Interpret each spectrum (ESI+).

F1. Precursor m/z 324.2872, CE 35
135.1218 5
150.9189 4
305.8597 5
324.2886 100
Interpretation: Ion formula probably C18H39NNaO2+. This ion alone may not settle the call. RT = 9.8 min

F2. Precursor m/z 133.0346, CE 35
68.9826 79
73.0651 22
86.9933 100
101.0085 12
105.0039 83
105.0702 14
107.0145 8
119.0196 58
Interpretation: Reads as magnesium adduct ion (MgC3H9O4+). Estimated probability 0.97. The spectrum may be mixed. RT = 9.8 min

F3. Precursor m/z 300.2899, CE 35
56.9362 6
57.0702 6 C4H9+
58.0654 9 C3H8N+
72.0810 5 C4H10N+
86.0605 9 C4H8NO+
100.0762 23 C5H10NO+
219.0033 5
236.9753 5
282.2804 100 C18H36NO+ (H2O lost)
300.2907 34 precursor
Interpretation: Tentatively the lipid SPB 18:1;O2 (C18H37NO2, [M+H]+). Estimated probability 0.57. RT = 9.8 min

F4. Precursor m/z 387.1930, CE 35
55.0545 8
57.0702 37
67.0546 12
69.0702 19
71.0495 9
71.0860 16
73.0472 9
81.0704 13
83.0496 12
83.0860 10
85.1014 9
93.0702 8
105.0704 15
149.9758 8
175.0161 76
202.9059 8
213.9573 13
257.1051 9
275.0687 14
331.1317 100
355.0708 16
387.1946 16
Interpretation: Ion formula probably C21H27N2O5+. A better scan would help confirm this. RT = 9.8 min

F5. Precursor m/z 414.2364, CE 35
91.0547 1
107.0857 1
119.0861 29 C9H11+
133.0653 1
135.0808 1 C9H11O+
329.1722 2
396.1967 1
396.2275 16 C21H31N3NaO3+ (H2O lost)
414.2381 100 precursor
Interpretation: Ion C21H33N3NaO4+, likely [M+Na]+ of C21H33N3O4; structure open. This ion alone may not settle the call. Estimated probability 0.70. RT = 9.8 min

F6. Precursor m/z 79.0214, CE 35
50.3175 2
52.3956 3
54.2568 2
54.4982 3
57.6347 2
61.0110 20 C2H5S+ (H2O lost)
62.0188 7
62.9902 3
63.9981 100
67.3871 2
73.7258 2
74.7545 3
79.0217 75 precursor
Interpretation: [M+H]+ of C2H6OS: Dimethyl sulfoxide, C[S+](C)[O-]. Estimated probability 0.90. RT = 9.8 min.
Ranked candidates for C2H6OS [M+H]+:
Dimethyl sulfoxide, C[S+](C)[O-], p=90%
none of these, p=10%

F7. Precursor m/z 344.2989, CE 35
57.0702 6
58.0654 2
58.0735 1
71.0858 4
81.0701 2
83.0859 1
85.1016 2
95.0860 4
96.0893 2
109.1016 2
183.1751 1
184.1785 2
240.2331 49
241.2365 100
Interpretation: The ion is C19H39N2O3+. The selected precursor is its M+1 isotope peak. RT = 9.9 min

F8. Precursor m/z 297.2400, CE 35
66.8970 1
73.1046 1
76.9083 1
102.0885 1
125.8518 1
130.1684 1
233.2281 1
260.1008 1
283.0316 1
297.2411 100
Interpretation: The ion is C16H34NaO3+. This ion alone may not settle the call. RT = 9.9 min

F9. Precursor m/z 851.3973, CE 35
303.1210 2
437.1952 100 C24H30NaO6+
438.1989 1
664.3303 1
Interpretation: Ion formula probably C48H60NaO12+. Estimated probability 0.73. RT = 9.9 min

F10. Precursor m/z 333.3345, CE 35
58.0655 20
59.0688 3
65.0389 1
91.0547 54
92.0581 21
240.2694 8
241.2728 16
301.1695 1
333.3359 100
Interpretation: [M]+ of C23H42N; probably Benzyl-dimethyl-tetradecylammonium, CCCCCCCCCCCCCC[N+](C)(C)Cc1ccccc1 or a near isomer. Class: Benzene and substituted derivatives. The selected precursor is its M+1 isotope peak. Estimated probability 0.84. RT = 9.9 min

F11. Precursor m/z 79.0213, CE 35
51.4327 3
51.5879 2
51.6247 2
54.3764 2
59.7057 2
61.0110 21 C2H5S+ (H2O lost)
62.0187 9
62.9902 5 CH3OS+ (CH4 lost)
63.9981 100
79.0216 83 precursor
Interpretation: [M+H]+ of C2H6OS: Dimethyl sulfoxide, C[S+](C)[O-]. Estimated probability 0.90. RT = 9.9 min.
Ranked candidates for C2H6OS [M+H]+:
Dimethyl sulfoxide, C[S+](C)[O-], p=90%
none of these, p=10%

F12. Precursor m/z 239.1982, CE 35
57.0701 29 C4H9+
67.0546 8 C5H7+
81.0702 13 C6H9+
95.0861 11 C7H11+
109.1014 25 C8H13+
119.0862 9
123.1172 25 C9H15+
133.8529 9
137.0968 48
148.9645 8
167.1755 9
239.1989 100 precursor
Interpretation: Ion formula probably C13H28NaO2+. Possibly formed in the source. Estimated probability 0.59. RT = 10.0 min

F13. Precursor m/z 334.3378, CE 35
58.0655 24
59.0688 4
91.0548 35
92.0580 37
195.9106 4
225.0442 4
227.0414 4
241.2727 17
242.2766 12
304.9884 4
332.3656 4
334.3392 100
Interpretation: Fragments with one fitting formula: 91.0548 C7H7+, 58.0655 C3H8N+. RT = 10.0 min

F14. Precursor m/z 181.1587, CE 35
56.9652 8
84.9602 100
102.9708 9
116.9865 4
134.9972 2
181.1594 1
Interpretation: The ion is C12H21O+. This ion alone may not settle the call. Much of the strong signal is not assigned to this ion. RT = 10.0 min

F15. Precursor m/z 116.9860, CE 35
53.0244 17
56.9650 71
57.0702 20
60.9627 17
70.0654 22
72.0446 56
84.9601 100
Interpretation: Likely inorganic or metal-containing ion. A better scan would help confirm this. Estimated probability 0.78. RT = 10.0 min

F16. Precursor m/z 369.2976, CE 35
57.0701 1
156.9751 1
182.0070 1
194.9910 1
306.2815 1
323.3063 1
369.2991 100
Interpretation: The ion is C20H42NaO4+. This ion alone may not settle the call. RT = 10.0 min

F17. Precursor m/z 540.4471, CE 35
57.0702 19 C4H9+
69.0701 3
71.0859 29 C5H11+
73.0652 5 C4H9O+
83.0858 4
85.1017 17 C6H13+
87.0443 4
89.0602 100
97.1017 5 C7H13+
111.1170 3
117.0913 4
133.0865 53
141.1642 2
177.1128 17
221.1390 6
285.2797 12 C18H37O2+
327.2027 16 C14H31O8+
329.3060 9
435.3693 3
479.3962 3
523.4227 58 C28H59O8+ (NH3 lost)
540.4504 8 precursor
Interpretation: Tentatively CCCCCCCCCCCCCCOCCOCCOCCOCCOCCOCCOCCO or a related isomer (C28H58O8, [M+NH4]+). Estimated probability 0.51. RT = 10.0 min.
Ranked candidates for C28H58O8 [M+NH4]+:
CCCCCCCCCCCCCCOCCOCCOCCOCCOCCOCCOCCO, p=51%
none of these, p=49%

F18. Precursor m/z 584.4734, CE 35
57.0703 20 C4H9+
69.0701 5 C5H9+
71.0860 25 C5H11+
73.0652 8 C4H9O+
83.0857 4
85.1016 17 C6H13+
87.0443 6 C4H7O2+
89.0602 100 C4H9O2+
97.1015 5 C7H13+
111.1174 3
117.0915 7 C6H13O2+
133.0865 53 C6H13O3+
177.1128 21 C8H17O4+
221.1390 5 C10H21O5+
241.2529 3
283.1758 3
285.2798 14 C18H37O2+
329.3055 9
371.2292 15 C16H35O9+
549.4877 2
567.4489 43 C30H63O9+ (NH3 lost)
584.4764 14 precursor
Interpretation: Tentatively CCCCCCCCCCCCCCOCCOCCOCCOCCOCCOCCOCCOCCO or a related isomer (C30H62O9, [M+NH4]+). Class: Organooxygen compounds. Estimated probability 0.69. RT = 10.0 min.
Ranked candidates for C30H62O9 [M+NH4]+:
CCCCCCCCCCCCCCOCCOCCOCCOCCOCCOCCOCCOCCO, p=69%
none of these, p=31%

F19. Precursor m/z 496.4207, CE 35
57.0703 22 C4H9+
69.0701 3
71.0859 28 C5H11+
73.0650 4 C4H9O+
83.0858 3
85.1016 18 C6H13+
87.0443 3
89.0602 100
97.1014 5 C7H13+
111.1171 3
117.0914 3
133.0865 46
177.1129 16
221.1388 3
239.1503 3
283.1762 20 C12H27O7+
285.2799 11
329.3065 6
391.3424 3
435.3711 3
479.3962 66 C26H55O7+ (NH3 lost)
496.4228 2 precursor
Interpretation: Tentatively 3,6,9,12,15,18-Hexaoxadotriacontan-1-ol, CCCCCCCCCCCCCCOCCOCCOCCOCCOCCOCCO or a related isomer (C26H54O7, [M+NH4]+). Class: Organooxygen compounds. Estimated probability 0.57. RT = 10.1 min.
Ranked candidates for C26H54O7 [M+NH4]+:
3,6,9,12,15,18-Hexaoxadotriacontan-1-ol, CCCCCCCCCCCCCCOCCOCCOCCOCCOCCOCCO, p=57%
none of these, p=43%

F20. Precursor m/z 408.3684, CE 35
57.0703 28 C4H9+
69.0701 5 C5H9+
71.0859 30 C5H11+
73.0650 5 C4H9O+
83.0858 3
85.1016 17 C6H13+
87.9914 2
89.0602 100
97.1017 3
107.0704 4 C4H11O3+
113.0734 2
133.0865 29
140.0229 2
151.0967 3
151.1492 2
170.2202 2
177.1130 10
195.1234 38 C8H19O5+
285.2802 4
377.2978 3
391.3434 65 C22H47O5+ (NH3 lost)
397.4848 3
Interpretation: Tentatively 2-[2-[2-(2-tetradecoxyethoxy)ethoxy]ethoxy]ethanol, CCCCCCCCCCCCCCOCCOCCOCCOCCO or a related isomer (C22H46O5, [M+NH4]+). Estimated probability 0.69. RT = 10.1 min.
Ranked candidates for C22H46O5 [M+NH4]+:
2-[2-[2-(2-tetradecoxyethoxy)ethoxy]ethoxy]ethanol, CCCCCCCCCCCCCCOCCOCCOCCOCCO, p=69%
none of these, p=31%

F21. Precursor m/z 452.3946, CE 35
55.0545 3
57.0703 25 C4H9+
69.0700 4 C5H9+
71.0860 32 C5H11+
73.0651 4 C4H9O+
83.0857 7 C6H11+
85.1016 20 C6H13+
89.0602 100
97.1013 6 C7H13+
111.1172 2
117.0914 3
133.0865 48
151.0968 4
177.1127 11
195.1235 3
239.1498 26 C10H23O6+
241.2535 2
285.2799 7
311.2595 18
329.3057 4
391.3441 2
435.3698 77 C24H51O6+ (NH3 lost)
Interpretation: Tentatively CCCCCCCCCCCCCCOCCOCCOCCOCCOCCO or a related isomer (C24H50O6, [M+NH4]+). Class: Organooxygen compounds. Estimated probability 0.54. RT = 10.1 min.
Ranked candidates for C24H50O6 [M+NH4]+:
CCCCCCCCCCCCCCOCCOCCOCCOCCOCCO, p=54%
none of these, p=46%

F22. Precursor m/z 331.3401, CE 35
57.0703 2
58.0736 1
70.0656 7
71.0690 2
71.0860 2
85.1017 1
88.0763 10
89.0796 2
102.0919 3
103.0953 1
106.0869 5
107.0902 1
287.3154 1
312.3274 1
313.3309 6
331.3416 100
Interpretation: The ion is C20H44NO2+. The selected precursor is its M+1 isotope peak. Estimated probability 0.98. RT = 10.1 min

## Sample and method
Source: Vibrio cholerae
Acquired on: Thermo Fusion Orbitrap
This injection: method: rp pos; strain: N16961 background; material: bacterial cells; sample source: Bacterial origin; factor: mutanat
Project: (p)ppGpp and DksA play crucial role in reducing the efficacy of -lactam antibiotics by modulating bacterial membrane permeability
